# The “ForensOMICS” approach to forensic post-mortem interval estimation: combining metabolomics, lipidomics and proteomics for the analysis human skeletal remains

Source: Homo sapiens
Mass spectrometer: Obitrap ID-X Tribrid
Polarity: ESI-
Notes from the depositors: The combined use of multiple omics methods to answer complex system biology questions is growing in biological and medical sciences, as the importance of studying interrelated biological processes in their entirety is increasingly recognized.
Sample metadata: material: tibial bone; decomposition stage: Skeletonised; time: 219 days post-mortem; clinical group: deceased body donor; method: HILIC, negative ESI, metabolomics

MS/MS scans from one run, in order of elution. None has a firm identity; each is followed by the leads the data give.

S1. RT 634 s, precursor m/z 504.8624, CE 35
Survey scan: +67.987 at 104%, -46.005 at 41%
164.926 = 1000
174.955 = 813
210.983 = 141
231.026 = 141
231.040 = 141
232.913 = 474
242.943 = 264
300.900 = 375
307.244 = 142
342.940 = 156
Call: Reads as inorganic or metal-containing ion.

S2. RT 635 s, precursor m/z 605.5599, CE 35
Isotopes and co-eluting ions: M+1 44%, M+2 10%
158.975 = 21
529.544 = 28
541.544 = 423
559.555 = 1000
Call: Reads as inorganic or metal-containing ion.

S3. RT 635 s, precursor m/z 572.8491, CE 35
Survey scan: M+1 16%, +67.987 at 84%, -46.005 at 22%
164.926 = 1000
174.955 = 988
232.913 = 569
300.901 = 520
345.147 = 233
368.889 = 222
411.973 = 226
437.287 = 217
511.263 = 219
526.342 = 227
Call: Reads as inorganic or metal-containing ion.

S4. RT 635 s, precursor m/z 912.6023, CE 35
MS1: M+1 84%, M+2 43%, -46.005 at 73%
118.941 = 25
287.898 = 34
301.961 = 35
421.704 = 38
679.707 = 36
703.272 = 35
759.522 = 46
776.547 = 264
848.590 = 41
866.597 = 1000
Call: Best ion formula, uncertain: C49H87NO12P-. This ion alone may not settle the call.

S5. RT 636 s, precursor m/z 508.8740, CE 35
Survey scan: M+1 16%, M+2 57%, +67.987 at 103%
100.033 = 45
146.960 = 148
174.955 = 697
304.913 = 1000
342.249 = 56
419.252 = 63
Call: Reads as inorganic or metal-containing ion.

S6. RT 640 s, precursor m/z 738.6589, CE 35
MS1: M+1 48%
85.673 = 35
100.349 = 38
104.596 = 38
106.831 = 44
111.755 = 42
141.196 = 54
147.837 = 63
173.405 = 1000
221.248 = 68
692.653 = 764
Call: Best ion formula, uncertain: C45H88NO6-. Much of the strong signal is not assigned to this ion.

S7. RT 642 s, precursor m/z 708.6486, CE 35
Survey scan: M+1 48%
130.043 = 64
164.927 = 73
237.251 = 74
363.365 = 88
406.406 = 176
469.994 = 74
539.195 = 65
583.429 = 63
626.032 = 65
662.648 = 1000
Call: Best ion formula, uncertain: C44H86NO5-. This scan alone may not settle the call.

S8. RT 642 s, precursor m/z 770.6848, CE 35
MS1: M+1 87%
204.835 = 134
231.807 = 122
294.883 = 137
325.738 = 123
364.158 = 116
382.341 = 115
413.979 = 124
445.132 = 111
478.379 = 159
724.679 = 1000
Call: Composition C46H92NO7-; not identified further. This scan alone may not settle the call.

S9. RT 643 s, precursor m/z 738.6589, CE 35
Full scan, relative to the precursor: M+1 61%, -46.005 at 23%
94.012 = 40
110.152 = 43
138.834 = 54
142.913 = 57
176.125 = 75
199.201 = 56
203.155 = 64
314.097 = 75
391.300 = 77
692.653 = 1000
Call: Best ion formula, uncertain: C45H88NO6-.

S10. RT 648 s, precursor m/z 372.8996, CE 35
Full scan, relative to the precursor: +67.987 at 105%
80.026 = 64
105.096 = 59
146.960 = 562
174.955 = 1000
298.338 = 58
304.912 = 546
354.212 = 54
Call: Reads as inorganic or metal-containing ion.

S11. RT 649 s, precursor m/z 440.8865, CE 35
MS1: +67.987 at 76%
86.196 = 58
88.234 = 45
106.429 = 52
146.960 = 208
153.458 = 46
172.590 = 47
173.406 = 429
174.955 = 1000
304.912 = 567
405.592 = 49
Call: Reads as inorganic or metal-containing ion. This scan alone may not settle the call.

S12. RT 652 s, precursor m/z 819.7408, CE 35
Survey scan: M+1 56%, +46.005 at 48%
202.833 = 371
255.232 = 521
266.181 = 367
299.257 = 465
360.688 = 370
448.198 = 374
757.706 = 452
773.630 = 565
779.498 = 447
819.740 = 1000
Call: Best ion formula, uncertain: C52H99O6-. This scan alone may not settle the call. Much of the strong signal is not assigned to this ion.

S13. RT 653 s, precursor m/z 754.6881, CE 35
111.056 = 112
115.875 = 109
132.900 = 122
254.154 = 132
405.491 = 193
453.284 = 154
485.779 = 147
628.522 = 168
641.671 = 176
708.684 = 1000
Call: Best ion formula, uncertain: C46H92NO6-. The spectrum may be mixed.

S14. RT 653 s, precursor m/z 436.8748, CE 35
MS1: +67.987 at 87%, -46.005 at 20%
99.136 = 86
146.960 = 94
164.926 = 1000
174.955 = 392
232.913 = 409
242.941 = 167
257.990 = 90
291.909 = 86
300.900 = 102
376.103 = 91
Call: Reads as inorganic or metal-containing ion.

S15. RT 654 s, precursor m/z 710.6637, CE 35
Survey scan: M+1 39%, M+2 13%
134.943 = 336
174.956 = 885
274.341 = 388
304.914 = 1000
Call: Best ion formula, uncertain: C44H88NO5-. This scan alone may not settle the call. Much of the strong signal is not assigned to this ion.

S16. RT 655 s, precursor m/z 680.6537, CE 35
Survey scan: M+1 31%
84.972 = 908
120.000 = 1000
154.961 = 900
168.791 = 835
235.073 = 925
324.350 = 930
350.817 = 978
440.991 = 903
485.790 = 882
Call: Best ion formula, uncertain: C43H86NO4-. This ion alone may not settle the call. Much of the strong signal is not assigned to this ion.

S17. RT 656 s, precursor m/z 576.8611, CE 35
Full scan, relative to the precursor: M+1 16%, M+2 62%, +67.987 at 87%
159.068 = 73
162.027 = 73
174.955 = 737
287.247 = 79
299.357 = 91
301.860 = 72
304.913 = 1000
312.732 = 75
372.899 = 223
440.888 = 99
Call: Reads as inorganic or metal-containing ion.

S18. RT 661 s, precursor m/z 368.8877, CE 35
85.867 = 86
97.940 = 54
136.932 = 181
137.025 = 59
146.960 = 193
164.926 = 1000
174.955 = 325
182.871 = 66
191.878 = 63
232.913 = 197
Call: Reads as inorganic or metal-containing ion. The spectrum may be mixed.

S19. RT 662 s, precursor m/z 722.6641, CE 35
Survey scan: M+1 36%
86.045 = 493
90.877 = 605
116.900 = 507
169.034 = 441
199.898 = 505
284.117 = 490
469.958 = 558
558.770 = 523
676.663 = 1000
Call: Tentatively the lipid Cer 44:1;O2 (C44H87NO3, [M+HCOO]-). Much of the strong signal is not assigned to this ion.

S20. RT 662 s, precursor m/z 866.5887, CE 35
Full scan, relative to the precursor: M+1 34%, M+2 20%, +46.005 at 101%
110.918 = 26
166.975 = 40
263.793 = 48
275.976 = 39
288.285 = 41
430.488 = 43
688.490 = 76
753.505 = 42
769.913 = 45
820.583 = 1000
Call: Best ion formula, uncertain: C48H85NO10P-.

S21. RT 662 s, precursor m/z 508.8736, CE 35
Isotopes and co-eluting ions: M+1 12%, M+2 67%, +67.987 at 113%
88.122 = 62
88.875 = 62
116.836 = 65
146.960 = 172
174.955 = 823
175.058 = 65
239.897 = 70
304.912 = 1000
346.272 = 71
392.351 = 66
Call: Reads as inorganic or metal-containing ion.

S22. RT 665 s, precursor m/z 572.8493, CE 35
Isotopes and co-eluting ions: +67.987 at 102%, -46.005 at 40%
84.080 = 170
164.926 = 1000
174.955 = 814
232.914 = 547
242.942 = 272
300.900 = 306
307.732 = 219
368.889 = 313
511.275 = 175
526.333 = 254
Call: Reads as inorganic or metal-containing ion.

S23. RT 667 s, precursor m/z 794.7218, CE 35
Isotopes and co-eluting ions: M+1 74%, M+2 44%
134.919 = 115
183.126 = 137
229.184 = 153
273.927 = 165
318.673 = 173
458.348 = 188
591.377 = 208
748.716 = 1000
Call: Best ion formula, uncertain: C49H96NO6-.

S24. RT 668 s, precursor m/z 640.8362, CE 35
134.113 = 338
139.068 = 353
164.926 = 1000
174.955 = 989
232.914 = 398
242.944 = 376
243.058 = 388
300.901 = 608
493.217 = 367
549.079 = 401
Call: Reads as inorganic or metal-containing ion. This scan alone may not settle the call. The spectrum may be mixed.

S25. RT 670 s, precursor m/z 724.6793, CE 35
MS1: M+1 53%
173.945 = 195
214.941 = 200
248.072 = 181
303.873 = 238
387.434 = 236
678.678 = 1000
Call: Best ion formula, uncertain: C45H90NO5-.

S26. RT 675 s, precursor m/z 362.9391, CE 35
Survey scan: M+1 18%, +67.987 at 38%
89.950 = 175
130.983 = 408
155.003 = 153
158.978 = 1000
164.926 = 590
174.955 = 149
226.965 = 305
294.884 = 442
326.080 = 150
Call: Reads as inorganic or metal-containing ion.

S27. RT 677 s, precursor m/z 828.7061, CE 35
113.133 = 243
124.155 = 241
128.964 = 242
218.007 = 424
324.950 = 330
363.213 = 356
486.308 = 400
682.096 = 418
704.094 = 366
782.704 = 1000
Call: Tentatively the lipid Cer 51:5;O3 (C51H93NO4, [M+HCOO]-). Much of the strong signal is not assigned to this ion. The spectrum may be mixed.

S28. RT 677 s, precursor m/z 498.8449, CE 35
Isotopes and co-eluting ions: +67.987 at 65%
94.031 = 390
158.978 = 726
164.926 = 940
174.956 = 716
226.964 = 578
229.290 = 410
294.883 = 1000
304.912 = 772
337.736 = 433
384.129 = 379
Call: Reads as inorganic or metal-containing ion.

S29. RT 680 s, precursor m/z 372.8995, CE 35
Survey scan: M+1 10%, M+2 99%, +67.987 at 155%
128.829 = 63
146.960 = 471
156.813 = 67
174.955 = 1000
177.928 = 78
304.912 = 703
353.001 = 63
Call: Reads as inorganic or metal-containing ion.

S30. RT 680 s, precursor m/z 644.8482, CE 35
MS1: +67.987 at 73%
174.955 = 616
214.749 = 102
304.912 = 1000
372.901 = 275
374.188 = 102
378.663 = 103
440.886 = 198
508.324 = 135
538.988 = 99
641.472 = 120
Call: Reads as inorganic or metal-containing ion.

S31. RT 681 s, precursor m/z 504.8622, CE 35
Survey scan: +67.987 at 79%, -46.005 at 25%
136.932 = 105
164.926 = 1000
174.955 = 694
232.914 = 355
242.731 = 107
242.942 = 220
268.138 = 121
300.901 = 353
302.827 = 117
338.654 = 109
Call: Reads as inorganic or metal-containing ion.

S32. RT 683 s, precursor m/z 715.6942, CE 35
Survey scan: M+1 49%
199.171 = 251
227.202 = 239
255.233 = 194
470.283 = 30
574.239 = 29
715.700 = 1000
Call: Ranked ion formulas (unconfirmed): C48H91O3- 0.72. The first would be C48H92O3 as [M-H]-.

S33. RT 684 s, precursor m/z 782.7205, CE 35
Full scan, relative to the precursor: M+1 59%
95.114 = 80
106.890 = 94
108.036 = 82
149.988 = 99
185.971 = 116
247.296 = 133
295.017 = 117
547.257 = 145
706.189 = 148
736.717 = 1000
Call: Best ion formula, uncertain: C48H96NO6-.

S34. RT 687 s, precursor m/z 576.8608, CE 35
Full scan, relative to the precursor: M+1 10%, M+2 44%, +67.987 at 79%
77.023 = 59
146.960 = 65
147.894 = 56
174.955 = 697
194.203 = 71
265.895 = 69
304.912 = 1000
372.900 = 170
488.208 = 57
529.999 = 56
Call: Reads as inorganic or metal-containing ion.
